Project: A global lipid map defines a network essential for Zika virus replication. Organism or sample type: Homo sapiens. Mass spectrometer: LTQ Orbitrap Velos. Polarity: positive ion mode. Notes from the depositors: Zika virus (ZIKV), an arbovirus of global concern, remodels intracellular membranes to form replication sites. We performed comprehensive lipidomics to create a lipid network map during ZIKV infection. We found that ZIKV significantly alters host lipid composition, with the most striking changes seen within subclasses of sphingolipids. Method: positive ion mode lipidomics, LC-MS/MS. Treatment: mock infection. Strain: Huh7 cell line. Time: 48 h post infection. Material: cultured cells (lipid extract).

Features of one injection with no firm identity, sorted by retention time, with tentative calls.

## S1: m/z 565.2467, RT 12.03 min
565.2475:32[C29H43O7P2+ precursor] 509.1851:100[C25H35O7P2+ loss of C4H8] 453.1227:58[C21H27O7P2+] 397.0603:11[C17H19O7P2+] 377.0912:8[C15H23O7P2+] 335.1770:19[C19H28O3P+] 297.1250:9[C15H22O4P+] 279.1145:64[C15H20O3P+] 271.2055:36[C19H27O+] 241.0627:7[C11H14O4P+] 223.0518:69[C11H12O3P+] 215.1430:31[C15H19O+] 213.1637:8[C16H21+] 159.0804:10[C11H11O+]
Which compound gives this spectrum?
Best ion formula, uncertain: C29H43O7P2+.

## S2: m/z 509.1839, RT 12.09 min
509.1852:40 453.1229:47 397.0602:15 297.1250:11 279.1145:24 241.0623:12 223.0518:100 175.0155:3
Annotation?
Likely metal adduct ion.

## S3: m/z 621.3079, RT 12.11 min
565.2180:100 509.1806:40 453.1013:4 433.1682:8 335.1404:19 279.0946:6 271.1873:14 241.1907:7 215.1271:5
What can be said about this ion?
Composition C33H51O7P2+; not identified further. This scan alone may not settle the call. Much of the strong signal is not assigned to this ion.

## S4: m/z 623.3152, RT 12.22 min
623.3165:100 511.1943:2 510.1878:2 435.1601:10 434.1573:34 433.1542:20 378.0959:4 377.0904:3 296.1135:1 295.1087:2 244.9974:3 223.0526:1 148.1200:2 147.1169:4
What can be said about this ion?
Best ion formula, uncertain: C33H51O7P2+. What was isolated is the M+2 isotope of that ion.

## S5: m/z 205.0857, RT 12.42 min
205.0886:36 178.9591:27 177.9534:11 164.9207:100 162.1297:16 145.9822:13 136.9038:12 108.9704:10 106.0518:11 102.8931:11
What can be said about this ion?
Likely inorganic or metal-containing ion. This scan alone may not settle the call.

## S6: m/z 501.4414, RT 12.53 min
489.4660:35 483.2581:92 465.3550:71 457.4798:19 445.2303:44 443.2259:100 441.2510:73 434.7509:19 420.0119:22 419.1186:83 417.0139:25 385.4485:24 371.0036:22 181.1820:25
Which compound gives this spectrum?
Best ion formula, uncertain: C32H57N2O2+. Another ion of the same compound would help confirm this.

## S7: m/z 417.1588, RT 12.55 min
417.1591:100[C19H31O6P2+ precursor] 361.0966:11[C15H23O6P2+ loss of C4H8] 305.0342:4[C11H15O6P2+] 279.1147:3[C15H20O3P+] 229.0028:15[C5H11O6P2+] 223.0521:3[C11H12O3P+] 215.1432:3[C15H19O+] 215.0835:1[C10H16O3P+] 210.9922:2[C5H9O5P2+] 189.1639:2[C14H21+] 165.0311:4 147.1170:9[C11H15+] 147.0207:5[C5H8O3P+] 117.0100:3
What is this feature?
[M+H]+ of C19H30O6P2; best candidate, uncertain: CC(C)(C)c1ccc(OP2OCC3(COP(O)OC3)CO2)c(C(C)(C)C)c1.
Candidates for C19H30O6P2 [M+H]+, with the chance of each: CC(C)(C)c1ccc(OP2OCC3(COP(O)OC3)CO2)c(C(C)(C)C)c1 (58%); other (42%)

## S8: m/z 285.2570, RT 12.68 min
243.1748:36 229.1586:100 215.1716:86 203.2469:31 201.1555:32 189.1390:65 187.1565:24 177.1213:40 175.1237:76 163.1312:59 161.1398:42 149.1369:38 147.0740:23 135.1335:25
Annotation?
Composition C21H33+; not identified further. This scan alone may not settle the call. Much of the strong signal is not assigned to this ion.

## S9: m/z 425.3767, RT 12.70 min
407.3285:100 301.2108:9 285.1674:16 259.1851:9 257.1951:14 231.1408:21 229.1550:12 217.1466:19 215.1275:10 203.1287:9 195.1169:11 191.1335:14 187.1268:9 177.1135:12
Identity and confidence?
Best ion formula, uncertain: C30H49O+. This scan alone may not settle the call. Much of the strong signal is not assigned to this ion.

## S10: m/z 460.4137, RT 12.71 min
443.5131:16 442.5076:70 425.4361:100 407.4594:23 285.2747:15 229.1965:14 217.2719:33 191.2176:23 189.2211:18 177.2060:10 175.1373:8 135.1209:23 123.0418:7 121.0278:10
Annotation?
Best ion formula, uncertain: C30H54NO2+. Much of the strong signal is not assigned to this ion.

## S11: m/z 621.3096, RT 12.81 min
621.3104:100[C33H51O7P2+ precursor] 565.2476:17[C29H43O7P2+ loss of C4H8] 535.2377:7[C28H41O6P2+ loss of C5H10O] 509.1855:25[C25H35O7P2+] 453.1231:9[C21H27O7P2+] 433.1542:6[C19H31O7P2+] 377.0915:12[C15H23O7P2+] 363.1725:4[C20H28O4P+] 335.1775:5[C19H28O3P+] 279.1148:8[C15H20O3P+] 271.2058:8[C19H27O+] 223.0521:6[C11H12O3P+] 215.1432:4[C15H19O+] 117.0100:17
Which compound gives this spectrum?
[M+H]+ of C33H50O7P2; best candidate, uncertain: CC(C)(C)c1ccc(OP2OCC3(CO2)COP(=O)(Oc2ccc(C(C)(C)C)cc2C(C)(C)C)OC3)c(C(C)(C)C)c1.
Candidates for C33H50O7P2 [M+H]+, with the chance of each: CC(C)(C)c1ccc(OP2OCC3(CO2)COP(=O)(Oc2ccc(C(C)(C)C)cc2C(C)(C)C)OC3)c(C(C)(C)C)c1 (55%); other (45%)

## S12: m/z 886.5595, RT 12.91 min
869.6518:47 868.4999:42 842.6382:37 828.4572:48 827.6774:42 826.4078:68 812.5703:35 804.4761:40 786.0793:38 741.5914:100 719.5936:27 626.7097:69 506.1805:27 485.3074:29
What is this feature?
Best ion formula, uncertain: C50H81NO10P+. Another ion of the same compound would help confirm this. Much of the strong signal is not assigned to this ion.

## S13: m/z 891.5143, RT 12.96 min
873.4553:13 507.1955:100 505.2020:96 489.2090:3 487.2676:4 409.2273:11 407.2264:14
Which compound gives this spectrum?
Best ion formula, uncertain: C50H77NaO10P+. This scan alone may not settle the call.

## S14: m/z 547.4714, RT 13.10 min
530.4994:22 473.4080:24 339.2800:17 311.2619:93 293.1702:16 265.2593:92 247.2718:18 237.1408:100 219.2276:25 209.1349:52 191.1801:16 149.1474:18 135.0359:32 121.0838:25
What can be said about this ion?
Composition C35H63O4+; not identified further. This scan alone may not settle the call. Much of the strong signal is not assigned to this ion.

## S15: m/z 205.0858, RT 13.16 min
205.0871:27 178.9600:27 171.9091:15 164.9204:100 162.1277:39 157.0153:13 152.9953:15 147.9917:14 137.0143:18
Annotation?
Likely inorganic or metal-containing ion. This scan alone may not settle the call.

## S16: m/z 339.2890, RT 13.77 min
339.2895:100[C21H39O3+ precursor] 322.3187:37 321.3152:62 304.3082:35 303.3048:64 149.1327:27[C11H17+] 135.1170:32[C10H15+] 128.1071:25 121.1013:23[C9H13+] 114.0914:29 111.1168:30[C8H15+] 109.1012:26[C8H13+] 97.1010:41[C7H13+] 95.0854:30[C7H11+]
Annotation?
Best ion formula, uncertain: C21H39O3+.

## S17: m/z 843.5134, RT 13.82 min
561.4882:4 507.2487:5 505.2326:100 487.2182:7 459.2485:55 425.2661:4 407.2556:81 385.2740:68[C25H37O3+] 361.2715:11[C21H38NaO3+] 339.2893:93[C21H39O3+] 337.2735:3 283.0191:15[C6H13NaO9P+] 195.0030:13[C3H9NaO6P+] 120.9661:47
What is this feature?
Best ion formula, uncertain: C46H77NaO10P+.

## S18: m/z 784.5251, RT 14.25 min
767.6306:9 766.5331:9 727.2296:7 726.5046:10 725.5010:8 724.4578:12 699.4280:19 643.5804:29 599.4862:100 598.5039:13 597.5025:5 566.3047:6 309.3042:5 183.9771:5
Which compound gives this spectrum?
Best ion formula, uncertain: C48H70N3O6+. Another ion of the same compound would help confirm this.

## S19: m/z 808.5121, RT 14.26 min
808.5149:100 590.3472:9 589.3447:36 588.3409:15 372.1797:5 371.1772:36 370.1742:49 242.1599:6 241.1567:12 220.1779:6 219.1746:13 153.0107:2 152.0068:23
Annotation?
Best ion formula, uncertain: C48H69N3NaO6+. What was isolated is the M+2 isotope of that ion.

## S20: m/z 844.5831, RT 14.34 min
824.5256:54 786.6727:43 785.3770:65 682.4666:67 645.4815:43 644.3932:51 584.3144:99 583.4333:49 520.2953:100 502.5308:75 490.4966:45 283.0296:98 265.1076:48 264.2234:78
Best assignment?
Best ion formula, uncertain: C49H83NO8P+. This scan alone may not settle the call.

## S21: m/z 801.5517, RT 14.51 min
784.3300:28 728.5956:5 715.5181:18[C44H67N4O4+ loss of C4H6O2] 219.1624:100[C14H21NO+•] 203.1306:7 184.1463:3
Identity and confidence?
Best ion formula, uncertain: C48H73N4O6+. Another ion of the same compound would help confirm this.

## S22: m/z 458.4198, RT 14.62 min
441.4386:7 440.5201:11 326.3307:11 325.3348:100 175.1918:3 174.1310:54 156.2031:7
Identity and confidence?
Likely formula C27H55NO4 ([M+H]+, ion C27H56NO4+). Class: Fatty Acyls. This scan alone may not settle the call.

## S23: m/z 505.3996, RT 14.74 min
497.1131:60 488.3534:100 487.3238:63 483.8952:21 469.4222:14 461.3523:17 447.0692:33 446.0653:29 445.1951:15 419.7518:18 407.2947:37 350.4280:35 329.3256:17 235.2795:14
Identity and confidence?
Best ion formula, uncertain: C30H53N2O4+. This scan alone may not settle the call. Much of the strong signal is not assigned to this ion.

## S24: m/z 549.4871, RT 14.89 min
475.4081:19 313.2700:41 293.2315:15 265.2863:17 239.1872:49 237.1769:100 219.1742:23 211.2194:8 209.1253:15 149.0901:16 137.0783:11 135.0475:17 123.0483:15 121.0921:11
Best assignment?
Composition C35H65O4+; not identified further. This scan alone may not settle the call.

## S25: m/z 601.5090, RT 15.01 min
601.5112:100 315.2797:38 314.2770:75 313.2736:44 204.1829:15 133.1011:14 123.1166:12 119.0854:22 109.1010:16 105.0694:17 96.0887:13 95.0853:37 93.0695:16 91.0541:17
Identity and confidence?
Fragments with one fitting formula: 133.1011 C10H13+, 123.1166 C9H15+, 119.0854 C9H11+, 109.1010 C8H13+, 105.0694 C8H9+, 95.0853 C7H11+, 93.0695 C7H9+, 91.0541 C7H7+. Formula: undetermined. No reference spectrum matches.

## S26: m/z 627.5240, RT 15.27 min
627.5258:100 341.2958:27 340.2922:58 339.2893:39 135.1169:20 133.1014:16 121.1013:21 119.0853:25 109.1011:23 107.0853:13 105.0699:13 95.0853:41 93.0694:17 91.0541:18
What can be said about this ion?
Best ion formula, uncertain: C41H69O4+. What was isolated is the M+2 isotope of that ion.

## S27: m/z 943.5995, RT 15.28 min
943.5986:12[C49H88N2O13P+ precursor] 926.4642:11 925.5326:9 907.5117:5 885.5071:6 883.4286:19 731.6193:7 701.4539:8 683.4942:12 639.1912:94 638.1107:22 637.1484:9 625.4629:100[C31H65N2O10+] 318.9981:58
What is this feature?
Best ion formula, uncertain: C49H88N2O13P+. Another ion of the same compound would help confirm this.

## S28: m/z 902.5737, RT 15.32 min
885.5578:25 884.7328:20 857.5537:10[C46H82O12P+ loss of CH3NO] 844.6990:19 843.5560:13 842.5782:10 791.8984:8 766.4971:11 757.9882:10 646.2558:9 625.5975:67 620.3498:9 445.2017:15[C28H29O5+] 287.0337:100
Annotation?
Best ion formula, uncertain: C47H85NO13P+. This scan alone may not settle the call.

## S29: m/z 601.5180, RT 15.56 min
601.5184:100[C39H69O4+ precursor] 265.2523:17[C18H33O+] 263.2369:9[C18H31O+] 149.1325:13[C11H17+] 137.1325:11[C10H17+] 135.1168:21[C10H15+] 123.1168:12[C9H15+] 121.1011:22[C9H13+] 111.1167:8[C8H15+] 109.1010:26[C8H13+] 107.0853:10[C8H11+] 97.1009:17[C7H13+] 95.0853:47[C7H11+] 93.0696:10[C7H9+]
Identity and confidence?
Likely formula C39H70O5 ([M+H-H2O]+, ion C39H69O4+).
